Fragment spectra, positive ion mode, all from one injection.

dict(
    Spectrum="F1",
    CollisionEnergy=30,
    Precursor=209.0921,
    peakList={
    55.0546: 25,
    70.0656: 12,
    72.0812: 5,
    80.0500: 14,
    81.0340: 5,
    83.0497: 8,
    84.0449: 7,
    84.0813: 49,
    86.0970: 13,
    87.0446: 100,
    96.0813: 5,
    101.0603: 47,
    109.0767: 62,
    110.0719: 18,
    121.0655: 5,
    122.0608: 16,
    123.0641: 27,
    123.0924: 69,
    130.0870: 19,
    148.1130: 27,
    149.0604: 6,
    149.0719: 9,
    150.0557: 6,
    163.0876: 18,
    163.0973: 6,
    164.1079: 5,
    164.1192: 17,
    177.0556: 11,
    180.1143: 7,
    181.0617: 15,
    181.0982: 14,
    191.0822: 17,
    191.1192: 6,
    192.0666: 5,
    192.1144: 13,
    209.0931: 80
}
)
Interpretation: Likely formula C10H12N2O3 ([M+H]+, ion C10H13N2O3+). (p = 0.80).
Peak assignments: 209.0931 C10H13N2O3+ (precursor) | 192.0666 C10H10NO3+ loss of NH3 | 191.0822 C10H11N2O2+ loss of H2O | 181.0982 C9H13N2O2+ loss of CO | 181.0617 C8H9N2O3+ loss of C2H4 | 163.0876 C9H11N2O+ loss of CH2O2 | 150.0557 C8H8NO2+ loss of C2H5NO | 149.0719 C8H9N2O+ loss of C2H4O2 | 149.0604 C9H9O2+ loss of CH4N2O | 123.0924 C7H11N2+ loss of C3H2O3 | 122.0608 C7H8NO+ loss of C3H5NO2 | 121.0655 C8H9O+ loss of C2H4N2O2 | 109.0767 C6H9N2+ loss of C4H4O3 | 101.0603 C5H9O2+ loss of C5H4N2O | 96.0813 C6H10N+ loss of C4H3NO3 | 87.0446 C4H7O2+ loss of C6H6N2O | 84.0813 C5H10N+ loss of C5H3NO3 | 84.0449 C4H6NO+ loss of C6H7NO2 | 83.0497 C5H7O+ loss of C5H6N2O2 | 81.0340 C5H5O+ loss of C5H8N2O2 | 80.0500 C5H6N+ loss of C5H7NO3 | 72.0812 C4H10N+ loss of C6H3NO3 | 70.0656 C4H8N+ loss of C6H5NO3 | 55.0546 C4H7+ loss of C6H6N2O3

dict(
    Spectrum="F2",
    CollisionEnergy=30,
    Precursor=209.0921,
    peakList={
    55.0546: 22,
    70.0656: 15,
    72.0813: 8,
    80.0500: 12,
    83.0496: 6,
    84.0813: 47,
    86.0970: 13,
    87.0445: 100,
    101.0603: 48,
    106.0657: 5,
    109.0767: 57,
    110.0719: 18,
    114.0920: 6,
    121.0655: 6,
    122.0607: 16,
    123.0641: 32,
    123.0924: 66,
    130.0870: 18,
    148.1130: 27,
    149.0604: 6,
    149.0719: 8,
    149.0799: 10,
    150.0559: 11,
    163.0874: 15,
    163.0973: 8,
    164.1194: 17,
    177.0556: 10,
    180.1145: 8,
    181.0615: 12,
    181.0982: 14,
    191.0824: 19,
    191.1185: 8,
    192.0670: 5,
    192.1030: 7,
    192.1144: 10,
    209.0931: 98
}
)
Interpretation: Likely formula C10H12N2O3 ([M+H]+, ion C10H13N2O3+). (p = 0.80).
Peak assignments: 209.0931 C10H13N2O3+ (precursor) | 192.0670 C10H10NO3+ loss of NH3 | 191.0824 C10H11N2O2+ loss of H2O | 181.0982 C9H13N2O2+ loss of CO | 181.0615 C8H9N2O3+ loss of C2H4 | 163.0874 C9H11N2O+ loss of CH2O2 | 150.0559 C8H8NO2+ loss of C2H5NO | 149.0719 C8H9N2O+ loss of C2H4O2 | 149.0604 C9H9O2+ loss of CH4N2O | 123.0924 C7H11N2+ loss of C3H2O3 | 122.0607 C7H8NO+ loss of C3H5NO2 | 121.0655 C8H9O+ loss of C2H4N2O2 | 109.0767 C6H9N2+ loss of C4H4O3 | 106.0657 C7H8N+ loss of C3H5NO3 | 101.0603 C5H9O2+ loss of C5H4N2O | 87.0445 C4H7O2+ loss of C6H6N2O | 84.0813 C5H10N+ loss of C5H3NO3 | 83.0496 C5H7O+ loss of C5H6N2O2 | 80.0500 C5H6N+ loss of C5H7NO3 | 72.0813 C4H10N+ loss of C6H3NO3 | 70.0656 C4H8N+ loss of C6H5NO3 | 55.0546 C4H7+ loss of C6H6N2O3

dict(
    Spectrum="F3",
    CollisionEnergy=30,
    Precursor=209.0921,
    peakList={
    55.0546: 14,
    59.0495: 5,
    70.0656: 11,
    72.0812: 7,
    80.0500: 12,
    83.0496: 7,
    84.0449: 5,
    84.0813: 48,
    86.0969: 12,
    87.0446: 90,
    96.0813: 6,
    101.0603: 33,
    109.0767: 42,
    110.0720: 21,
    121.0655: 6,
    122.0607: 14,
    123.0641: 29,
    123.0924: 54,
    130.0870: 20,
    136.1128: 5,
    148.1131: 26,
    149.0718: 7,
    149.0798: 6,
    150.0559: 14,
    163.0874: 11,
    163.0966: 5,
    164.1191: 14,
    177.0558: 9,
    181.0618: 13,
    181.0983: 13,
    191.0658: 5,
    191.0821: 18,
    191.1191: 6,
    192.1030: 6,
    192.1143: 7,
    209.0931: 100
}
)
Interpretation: Likely formula C10H12N2O3 ([M+H]+, ion C10H13N2O3+). (p = 0.74).
Peak assignments: 209.0931 C10H13N2O3+ (precursor) | 191.0821 C10H11N2O2+ loss of H2O | 181.0983 C9H13N2O2+ loss of CO | 181.0618 C8H9N2O3+ loss of C2H4 | 163.0874 C9H11N2O+ loss of CH2O2 | 150.0559 C8H8NO2+ loss of C2H5NO | 149.0718 C8H9N2O+ loss of C2H4O2 | 123.0924 C7H11N2+ loss of C3H2O3 | 122.0607 C7H8NO+ loss of C3H5NO2 | 121.0655 C8H9O+ loss of C2H4N2O2 | 109.0767 C6H9N2+ loss of C4H4O3 | 101.0603 C5H9O2+ loss of C5H4N2O | 96.0813 C6H10N+ loss of C4H3NO3 | 87.0446 C4H7O2+ loss of C6H6N2O | 84.0813 C5H10N+ loss of C5H3NO3 | 84.0449 C4H6NO+ loss of C6H7NO2 | 83.0496 C5H7O+ loss of C5H6N2O2 | 80.0500 C5H6N+ loss of C5H7NO3 | 72.0812 C4H10N+ loss of C6H3NO3 | 70.0656 C4H8N+ loss of C6H5NO3 | 59.0495 C3H7O+ loss of C7H6N2O2 | 55.0546 C4H7+ loss of C6H6N2O3

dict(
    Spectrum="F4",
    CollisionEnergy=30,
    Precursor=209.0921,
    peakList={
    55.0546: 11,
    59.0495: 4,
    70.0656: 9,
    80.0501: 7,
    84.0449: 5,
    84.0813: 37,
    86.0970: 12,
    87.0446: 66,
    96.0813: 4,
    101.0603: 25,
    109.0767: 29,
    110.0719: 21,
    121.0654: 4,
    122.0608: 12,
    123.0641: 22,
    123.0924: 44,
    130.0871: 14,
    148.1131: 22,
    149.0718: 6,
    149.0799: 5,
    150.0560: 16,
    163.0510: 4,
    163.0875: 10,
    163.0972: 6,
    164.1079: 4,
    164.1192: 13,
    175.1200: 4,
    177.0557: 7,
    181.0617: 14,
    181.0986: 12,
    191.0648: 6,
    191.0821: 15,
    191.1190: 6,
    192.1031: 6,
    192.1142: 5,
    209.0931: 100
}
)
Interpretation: Likely formula C10H12N2O3 ([M+H]+, ion C10H13N2O3+). (p = 0.79).
Peak assignments: 209.0931 C10H13N2O3+ (precursor) | 191.0821 C10H11N2O2+ loss of H2O | 181.0986 C9H13N2O2+ loss of CO | 181.0617 C8H9N2O3+ loss of C2H4 | 163.0875 C9H11N2O+ loss of CH2O2 | 163.0510 C8H7N2O2+ loss of C2H6O | 150.0560 C8H8NO2+ loss of C2H5NO | 149.0718 C8H9N2O+ loss of C2H4O2 | 123.0924 C7H11N2+ loss of C3H2O3 | 122.0608 C7H8NO+ loss of C3H5NO2 | 121.0654 C8H9O+ loss of C2H4N2O2 | 109.0767 C6H9N2+ loss of C4H4O3 | 101.0603 C5H9O2+ loss of C5H4N2O | 96.0813 C6H10N+ loss of C4H3NO3 | 87.0446 C4H7O2+ loss of C6H6N2O | 84.0813 C5H10N+ loss of C5H3NO3 | 84.0449 C4H6NO+ loss of C6H7NO2 | 80.0501 C5H6N+ loss of C5H7NO3 | 70.0656 C4H8N+ loss of C6H5NO3 | 59.0495 C3H7O+ loss of C7H6N2O2 | 55.0546 C4H7+ loss of C6H6N2O3

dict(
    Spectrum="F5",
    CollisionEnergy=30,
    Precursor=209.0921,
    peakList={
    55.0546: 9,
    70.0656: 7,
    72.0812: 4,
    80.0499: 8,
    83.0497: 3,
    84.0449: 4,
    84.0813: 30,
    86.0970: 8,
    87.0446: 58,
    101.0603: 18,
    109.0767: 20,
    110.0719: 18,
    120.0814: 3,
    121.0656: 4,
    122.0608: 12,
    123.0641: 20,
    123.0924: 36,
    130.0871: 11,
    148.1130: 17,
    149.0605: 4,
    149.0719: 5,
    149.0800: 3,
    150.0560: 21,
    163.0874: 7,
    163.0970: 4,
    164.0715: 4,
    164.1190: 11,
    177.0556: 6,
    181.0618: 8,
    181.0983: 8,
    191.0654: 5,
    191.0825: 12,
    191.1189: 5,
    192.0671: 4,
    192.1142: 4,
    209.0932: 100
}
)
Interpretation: Likely formula C10H12N2O3 ([M+H]+, ion C10H13N2O3+). (p = 0.75).
Peak assignments: 209.0932 C10H13N2O3+ (precursor) | 192.0671 C10H10NO3+ loss of NH3 | 191.0825 C10H11N2O2+ loss of H2O | 181.0983 C9H13N2O2+ loss of CO | 181.0618 C8H9N2O3+ loss of C2H4 | 164.0715 C9H10NO2+ loss of CH3NO | 163.0874 C9H11N2O+ loss of CH2O2 | 150.0560 C8H8NO2+ loss of C2H5NO | 149.0719 C8H9N2O+ loss of C2H4O2 | 149.0605 C9H9O2+ loss of CH4N2O | 123.0924 C7H11N2+ loss of C3H2O3 | 122.0608 C7H8NO+ loss of C3H5NO2 | 121.0656 C8H9O+ loss of C2H4N2O2 | 120.0814 C8H10N+ loss of C2H3NO3 | 109.0767 C6H9N2+ loss of C4H4O3 | 101.0603 C5H9O2+ loss of C5H4N2O | 87.0446 C4H7O2+ loss of C6H6N2O | 84.0813 C5H10N+ loss of C5H3NO3 | 84.0449 C4H6NO+ loss of C6H7NO2 | 83.0497 C5H7O+ loss of C5H6N2O2 | 80.0499 C5H6N+ loss of C5H7NO3 | 72.0812 C4H10N+ loss of C6H3NO3 | 70.0656 C4H8N+ loss of C6H5NO3 | 55.0546 C4H7+ loss of C6H6N2O3

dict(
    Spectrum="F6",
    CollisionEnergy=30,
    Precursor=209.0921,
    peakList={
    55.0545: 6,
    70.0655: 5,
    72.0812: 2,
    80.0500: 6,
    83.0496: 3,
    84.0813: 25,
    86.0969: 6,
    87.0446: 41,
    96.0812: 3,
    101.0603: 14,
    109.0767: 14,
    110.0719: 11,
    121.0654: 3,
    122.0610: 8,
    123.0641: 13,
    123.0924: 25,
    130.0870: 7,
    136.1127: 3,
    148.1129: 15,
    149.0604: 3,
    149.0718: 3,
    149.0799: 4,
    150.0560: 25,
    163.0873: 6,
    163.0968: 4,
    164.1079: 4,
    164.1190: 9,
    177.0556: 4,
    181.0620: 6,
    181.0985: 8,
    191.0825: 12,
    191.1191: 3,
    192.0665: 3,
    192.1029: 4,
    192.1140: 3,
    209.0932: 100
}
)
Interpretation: Likely formula C10H12N2O3 ([M+H]+, ion C10H13N2O3+). (p = 0.75).
Peak assignments: 209.0932 C10H13N2O3+ (precursor) | 192.0665 C10H10NO3+ loss of NH3 | 191.0825 C10H11N2O2+ loss of H2O | 181.0985 C9H13N2O2+ loss of CO | 181.0620 C8H9N2O3+ loss of C2H4 | 163.0873 C9H11N2O+ loss of CH2O2 | 150.0560 C8H8NO2+ loss of C2H5NO | 149.0718 C8H9N2O+ loss of C2H4O2 | 149.0604 C9H9O2+ loss of CH4N2O | 123.0924 C7H11N2+ loss of C3H2O3 | 122.0610 C7H8NO+ loss of C3H5NO2 | 121.0654 C8H9O+ loss of C2H4N2O2 | 109.0767 C6H9N2+ loss of C4H4O3 | 101.0603 C5H9O2+ loss of C5H4N2O | 96.0812 C6H10N+ loss of C4H3NO3 | 87.0446 C4H7O2+ loss of C6H6N2O | 84.0813 C5H10N+ loss of C5H3NO3 | 83.0496 C5H7O+ loss of C5H6N2O2 | 80.0500 C5H6N+ loss of C5H7NO3 | 72.0812 C4H10N+ loss of C6H3NO3 | 70.0655 C4H8N+ loss of C6H5NO3 | 55.0545 C4H7+ loss of C6H6N2O3

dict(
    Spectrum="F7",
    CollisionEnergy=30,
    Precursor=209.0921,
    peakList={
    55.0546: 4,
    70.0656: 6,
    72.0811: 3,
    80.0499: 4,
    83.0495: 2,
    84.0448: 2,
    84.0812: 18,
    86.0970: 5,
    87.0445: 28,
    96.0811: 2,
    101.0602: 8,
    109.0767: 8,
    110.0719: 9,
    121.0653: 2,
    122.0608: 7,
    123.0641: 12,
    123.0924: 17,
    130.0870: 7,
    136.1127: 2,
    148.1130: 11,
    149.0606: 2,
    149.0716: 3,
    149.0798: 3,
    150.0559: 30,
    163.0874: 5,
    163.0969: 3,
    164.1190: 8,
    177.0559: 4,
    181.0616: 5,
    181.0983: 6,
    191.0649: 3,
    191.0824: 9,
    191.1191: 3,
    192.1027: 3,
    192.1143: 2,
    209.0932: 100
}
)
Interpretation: Likely formula C10H12N2O3 ([M+H]+, ion C10H13N2O3+). (p = 0.75).
Peak assignments: 209.0932 C10H13N2O3+ (precursor) | 191.0824 C10H11N2O2+ loss of H2O | 181.0983 C9H13N2O2+ loss of CO | 181.0616 C8H9N2O3+ loss of C2H4 | 163.0874 C9H11N2O+ loss of CH2O2 | 150.0559 C8H8NO2+ loss of C2H5NO | 149.0716 C8H9N2O+ loss of C2H4O2 | 149.0606 C9H9O2+ loss of CH4N2O | 123.0924 C7H11N2+ loss of C3H2O3 | 122.0608 C7H8NO+ loss of C3H5NO2 | 121.0653 C8H9O+ loss of C2H4N2O2 | 109.0767 C6H9N2+ loss of C4H4O3 | 101.0602 C5H9O2+ loss of C5H4N2O | 96.0811 C6H10N+ loss of C4H3NO3 | 87.0445 C4H7O2+ loss of C6H6N2O | 84.0812 C5H10N+ loss of C5H3NO3 | 84.0448 C4H6NO+ loss of C6H7NO2 | 83.0495 C5H7O+ loss of C5H6N2O2 | 80.0499 C5H6N+ loss of C5H7NO3 | 72.0811 C4H10N+ loss of C6H3NO3 | 70.0656 C4H8N+ loss of C6H5NO3 | 55.0546 C4H7+ loss of C6H6N2O3

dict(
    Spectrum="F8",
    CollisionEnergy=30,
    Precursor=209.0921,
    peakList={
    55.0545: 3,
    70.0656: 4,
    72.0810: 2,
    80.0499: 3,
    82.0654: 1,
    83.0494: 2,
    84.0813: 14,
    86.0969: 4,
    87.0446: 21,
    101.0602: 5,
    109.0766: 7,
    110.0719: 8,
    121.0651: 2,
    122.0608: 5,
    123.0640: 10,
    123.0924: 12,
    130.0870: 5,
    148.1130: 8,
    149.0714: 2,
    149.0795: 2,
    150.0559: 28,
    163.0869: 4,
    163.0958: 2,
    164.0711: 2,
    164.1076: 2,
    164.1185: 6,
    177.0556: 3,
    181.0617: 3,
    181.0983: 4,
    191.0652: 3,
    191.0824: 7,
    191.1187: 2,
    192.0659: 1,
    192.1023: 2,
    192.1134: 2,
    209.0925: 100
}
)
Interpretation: Likely formula C10H12N2O3 ([M+H]+, ion C10H13N2O3+). (p = 0.76).
Peak assignments: 209.0925 C10H13N2O3+ (precursor) | 191.0824 C10H11N2O2+ loss of H2O | 181.0983 C9H13N2O2+ loss of CO | 181.0617 C8H9N2O3+ loss of C2H4 | 164.0711 C9H10NO2+ loss of CH3NO | 163.0869 C9H11N2O+ loss of CH2O2 | 150.0559 C8H8NO2+ loss of C2H5NO | 149.0714 C8H9N2O+ loss of C2H4O2 | 123.0924 C7H11N2+ loss of C3H2O3 | 122.0608 C7H8NO+ loss of C3H5NO2 | 121.0651 C8H9O+ loss of C2H4N2O2 | 109.0766 C6H9N2+ loss of C4H4O3 | 101.0602 C5H9O2+ loss of C5H4N2O | 87.0446 C4H7O2+ loss of C6H6N2O | 84.0813 C5H10N+ loss of C5H3NO3 | 83.0494 C5H7O+ loss of C5H6N2O2 | 82.0654 C5H8N+ loss of C5H5NO3 | 80.0499 C5H6N+ loss of C5H7NO3 | 72.0810 C4H10N+ loss of C6H3NO3 | 70.0656 C4H8N+ loss of C6H5NO3 | 55.0545 C4H7+ loss of C6H6N2O3

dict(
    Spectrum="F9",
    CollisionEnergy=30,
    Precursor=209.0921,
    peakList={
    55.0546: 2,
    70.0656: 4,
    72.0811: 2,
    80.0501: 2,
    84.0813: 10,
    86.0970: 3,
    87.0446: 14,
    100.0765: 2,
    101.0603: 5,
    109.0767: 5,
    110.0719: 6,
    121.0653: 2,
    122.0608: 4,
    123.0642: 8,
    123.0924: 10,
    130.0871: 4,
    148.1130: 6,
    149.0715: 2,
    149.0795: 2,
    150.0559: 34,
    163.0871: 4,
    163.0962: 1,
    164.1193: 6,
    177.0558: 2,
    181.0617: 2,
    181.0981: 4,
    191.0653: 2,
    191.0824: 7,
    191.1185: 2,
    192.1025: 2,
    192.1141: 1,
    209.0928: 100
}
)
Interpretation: Likely formula C10H12N2O3 ([M+H]+, ion C10H13N2O3+). (p = 0.76).
Peak assignments: 209.0928 C10H13N2O3+ (precursor) | 191.0824 C10H11N2O2+ loss of H2O | 181.0981 C9H13N2O2+ loss of CO | 181.0617 C8H9N2O3+ loss of C2H4 | 163.0871 C9H11N2O+ loss of CH2O2 | 150.0559 C8H8NO2+ loss of C2H5NO | 149.0715 C8H9N2O+ loss of C2H4O2 | 123.0924 C7H11N2+ loss of C3H2O3 | 122.0608 C7H8NO+ loss of C3H5NO2 | 121.0653 C8H9O+ loss of C2H4N2O2 | 109.0767 C6H9N2+ loss of C4H4O3 | 101.0603 C5H9O2+ loss of C5H4N2O | 100.0765 C5H10NO+ loss of C5H3NO2 | 87.0446 C4H7O2+ loss of C6H6N2O | 84.0813 C5H10N+ loss of C5H3NO3 | 80.0501 C5H6N+ loss of C5H7NO3 | 72.0811 C4H10N+ loss of C6H3NO3 | 70.0656 C4H8N+ loss of C6H5NO3 | 55.0546 C4H7+ loss of C6H6N2O3

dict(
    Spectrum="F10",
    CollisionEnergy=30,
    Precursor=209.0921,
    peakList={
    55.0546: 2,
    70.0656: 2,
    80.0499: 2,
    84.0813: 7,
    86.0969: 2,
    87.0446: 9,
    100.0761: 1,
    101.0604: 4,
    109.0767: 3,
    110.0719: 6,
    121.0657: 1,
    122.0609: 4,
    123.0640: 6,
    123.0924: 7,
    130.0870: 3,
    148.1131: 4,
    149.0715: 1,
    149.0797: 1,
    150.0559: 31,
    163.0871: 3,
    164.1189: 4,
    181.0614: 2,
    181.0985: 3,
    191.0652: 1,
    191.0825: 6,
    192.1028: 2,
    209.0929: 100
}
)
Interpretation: Likely formula C10H12N2O3 ([M+H]+, ion C10H13N2O3+). (p = 0.76).
Peak assignments: 209.0929 C10H13N2O3+ (precursor) | 191.0825 C10H11N2O2+ loss of H2O | 181.0985 C9H13N2O2+ loss of CO | 181.0614 C8H9N2O3+ loss of C2H4 | 163.0871 C9H11N2O+ loss of CH2O2 | 150.0559 C8H8NO2+ loss of C2H5NO | 149.0715 C8H9N2O+ loss of C2H4O2 | 123.0924 C7H11N2+ loss of C3H2O3 | 122.0609 C7H8NO+ loss of C3H5NO2 | 121.0657 C8H9O+ loss of C2H4N2O2 | 109.0767 C6H9N2+ loss of C4H4O3 | 101.0604 C5H9O2+ loss of C5H4N2O | 100.0761 C5H10NO+ loss of C5H3NO2 | 87.0446 C4H7O2+ loss of C6H6N2O | 84.0813 C5H10N+ loss of C5H3NO3 | 80.0499 C5H6N+ loss of C5H7NO3 | 70.0656 C4H8N+ loss of C6H5NO3 | 55.0546 C4H7+ loss of C6H6N2O3

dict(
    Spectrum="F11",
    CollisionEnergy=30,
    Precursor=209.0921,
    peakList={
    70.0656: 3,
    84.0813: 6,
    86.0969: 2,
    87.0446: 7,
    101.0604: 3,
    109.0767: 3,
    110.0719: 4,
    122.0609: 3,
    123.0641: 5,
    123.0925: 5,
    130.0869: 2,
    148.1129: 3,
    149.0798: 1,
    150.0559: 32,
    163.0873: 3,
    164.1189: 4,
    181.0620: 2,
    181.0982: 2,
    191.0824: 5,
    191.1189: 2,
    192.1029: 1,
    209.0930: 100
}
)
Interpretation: Likely formula C10H12N2O3 ([M+H]+, ion C10H13N2O3+). (p = 0.76).
Peak assignments: 209.0930 C10H13N2O3+ (precursor) | 191.0824 C10H11N2O2+ loss of H2O | 181.0982 C9H13N2O2+ loss of CO | 181.0620 C8H9N2O3+ loss of C2H4 | 163.0873 C9H11N2O+ loss of CH2O2 | 150.0559 C8H8NO2+ loss of C2H5NO | 123.0925 C7H11N2+ loss of C3H2O3 | 122.0609 C7H8NO+ loss of C3H5NO2 | 109.0767 C6H9N2+ loss of C4H4O3 | 101.0604 C5H9O2+ loss of C5H4N2O | 87.0446 C4H7O2+ loss of C6H6N2O | 84.0813 C5H10N+ loss of C5H3NO3 | 70.0656 C4H8N+ loss of C6H5NO3

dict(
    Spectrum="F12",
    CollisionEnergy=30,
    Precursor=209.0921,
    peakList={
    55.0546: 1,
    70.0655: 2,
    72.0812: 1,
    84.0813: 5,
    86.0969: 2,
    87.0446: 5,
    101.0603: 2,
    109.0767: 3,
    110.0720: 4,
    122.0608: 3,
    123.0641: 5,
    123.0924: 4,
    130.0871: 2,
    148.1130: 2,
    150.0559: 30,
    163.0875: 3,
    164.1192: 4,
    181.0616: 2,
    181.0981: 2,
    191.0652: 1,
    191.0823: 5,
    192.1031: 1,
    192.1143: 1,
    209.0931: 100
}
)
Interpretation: Likely formula C10H12N2O3 ([M+H]+, ion C10H13N2O3+). (p = 0.76).
Peak assignments: 209.0931 C10H13N2O3+ (precursor) | 191.0823 C10H11N2O2+ loss of H2O | 181.0981 C9H13N2O2+ loss of CO | 181.0616 C8H9N2O3+ loss of C2H4 | 163.0875 C9H11N2O+ loss of CH2O2 | 150.0559 C8H8NO2+ loss of C2H5NO | 123.0924 C7H11N2+ loss of C3H2O3 | 122.0608 C7H8NO+ loss of C3H5NO2 | 109.0767 C6H9N2+ loss of C4H4O3 | 101.0603 C5H9O2+ loss of C5H4N2O | 87.0446 C4H7O2+ loss of C6H6N2O | 84.0813 C5H10N+ loss of C5H3NO3 | 72.0812 C4H10N+ loss of C6H3NO3 | 70.0655 C4H8N+ loss of C6H5NO3 | 55.0546 C4H7+ loss of C6H6N2O3

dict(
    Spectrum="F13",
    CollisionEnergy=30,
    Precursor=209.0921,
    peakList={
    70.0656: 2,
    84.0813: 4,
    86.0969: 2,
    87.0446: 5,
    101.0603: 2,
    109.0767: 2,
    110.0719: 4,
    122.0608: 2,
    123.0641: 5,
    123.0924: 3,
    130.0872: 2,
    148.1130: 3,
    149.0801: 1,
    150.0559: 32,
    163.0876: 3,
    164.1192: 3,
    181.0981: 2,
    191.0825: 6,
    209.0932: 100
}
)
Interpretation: Likely formula C10H12N2O3 ([M+H]+, ion C10H13N2O3+). (p = 0.76).
Peak assignments: 209.0932 C10H13N2O3+ (precursor) | 191.0825 C10H11N2O2+ loss of H2O | 181.0981 C9H13N2O2+ loss of CO | 163.0876 C9H11N2O+ loss of CH2O2 | 150.0559 C8H8NO2+ loss of C2H5NO | 123.0924 C7H11N2+ loss of C3H2O3 | 122.0608 C7H8NO+ loss of C3H5NO2 | 109.0767 C6H9N2+ loss of C4H4O3 | 101.0603 C5H9O2+ loss of C5H4N2O | 87.0446 C4H7O2+ loss of C6H6N2O | 84.0813 C5H10N+ loss of C5H3NO3 | 70.0656 C4H8N+ loss of C6H5NO3

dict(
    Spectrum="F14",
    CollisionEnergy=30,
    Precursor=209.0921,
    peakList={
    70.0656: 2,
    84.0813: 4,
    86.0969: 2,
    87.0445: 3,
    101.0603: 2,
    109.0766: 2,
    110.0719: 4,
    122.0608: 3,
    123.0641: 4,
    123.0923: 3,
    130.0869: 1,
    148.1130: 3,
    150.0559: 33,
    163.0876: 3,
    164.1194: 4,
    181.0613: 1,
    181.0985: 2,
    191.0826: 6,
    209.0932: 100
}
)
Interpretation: Likely formula C10H12N2O3 ([M+H]+, ion C10H13N2O3+). (p = 0.75).
Peak assignments: 209.0932 C10H13N2O3+ (precursor) | 191.0826 C10H11N2O2+ loss of H2O | 181.0985 C9H13N2O2+ loss of CO | 181.0613 C8H9N2O3+ loss of C2H4 | 163.0876 C9H11N2O+ loss of CH2O2 | 150.0559 C8H8NO2+ loss of C2H5NO | 123.0923 C7H11N2+ loss of C3H2O3 | 122.0608 C7H8NO+ loss of C3H5NO2 | 109.0766 C6H9N2+ loss of C4H4O3 | 101.0603 C5H9O2+ loss of C5H4N2O | 87.0445 C4H7O2+ loss of C6H6N2O | 84.0813 C5H10N+ loss of C5H3NO3 | 70.0656 C4H8N+ loss of C6H5NO3

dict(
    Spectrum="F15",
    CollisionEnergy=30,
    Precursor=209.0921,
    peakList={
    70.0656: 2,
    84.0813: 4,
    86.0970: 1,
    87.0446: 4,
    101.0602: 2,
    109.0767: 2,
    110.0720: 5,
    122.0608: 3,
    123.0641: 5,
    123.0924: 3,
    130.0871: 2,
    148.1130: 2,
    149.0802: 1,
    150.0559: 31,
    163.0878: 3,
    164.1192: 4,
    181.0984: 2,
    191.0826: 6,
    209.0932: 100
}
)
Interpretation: Likely formula C10H12N2O3 ([M+H]+, ion C10H13N2O3+). (p = 0.78).
Peak assignments: 209.0932 C10H13N2O3+ (precursor) | 191.0826 C10H11N2O2+ loss of H2O | 181.0984 C9H13N2O2+ loss of CO | 163.0878 C9H11N2O+ loss of CH2O2 | 150.0559 C8H8NO2+ loss of C2H5NO | 123.0924 C7H11N2+ loss of C3H2O3 | 122.0608 C7H8NO+ loss of C3H5NO2 | 109.0767 C6H9N2+ loss of C4H4O3 | 101.0602 C5H9O2+ loss of C5H4N2O | 87.0446 C4H7O2+ loss of C6H6N2O | 84.0813 C5H10N+ loss of C5H3NO3 | 70.0656 C4H8N+ loss of C6H5NO3

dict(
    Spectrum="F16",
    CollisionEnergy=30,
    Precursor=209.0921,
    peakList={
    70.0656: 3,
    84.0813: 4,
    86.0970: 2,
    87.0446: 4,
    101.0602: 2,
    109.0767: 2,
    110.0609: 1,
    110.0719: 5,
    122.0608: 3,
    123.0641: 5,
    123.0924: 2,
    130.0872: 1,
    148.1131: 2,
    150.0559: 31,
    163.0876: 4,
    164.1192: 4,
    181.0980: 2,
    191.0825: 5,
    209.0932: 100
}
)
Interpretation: Likely formula C10H12N2O3 ([M+H]+, ion C10H13N2O3+). (p = 0.78).
Peak assignments: 209.0932 C10H13N2O3+ (precursor) | 191.0825 C10H11N2O2+ loss of H2O | 181.0980 C9H13N2O2+ loss of CO | 163.0876 C9H11N2O+ loss of CH2O2 | 150.0559 C8H8NO2+ loss of C2H5NO | 123.0924 C7H11N2+ loss of C3H2O3 | 122.0608 C7H8NO+ loss of C3H5NO2 | 110.0609 C6H8NO+ loss of C4H5NO2 | 109.0767 C6H9N2+ loss of C4H4O3 | 101.0602 C5H9O2+ loss of C5H4N2O | 87.0446 C4H7O2+ loss of C6H6N2O | 84.0813 C5H10N+ loss of C5H3NO3 | 70.0656 C4H8N+ loss of C6H5NO3

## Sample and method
MS platform: Thermo Orbitrap Exploris 480
Study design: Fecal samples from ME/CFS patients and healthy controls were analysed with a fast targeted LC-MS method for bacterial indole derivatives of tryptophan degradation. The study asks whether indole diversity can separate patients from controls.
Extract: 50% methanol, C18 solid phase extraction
Clinical group: ME/CFS patient
Material: feces
This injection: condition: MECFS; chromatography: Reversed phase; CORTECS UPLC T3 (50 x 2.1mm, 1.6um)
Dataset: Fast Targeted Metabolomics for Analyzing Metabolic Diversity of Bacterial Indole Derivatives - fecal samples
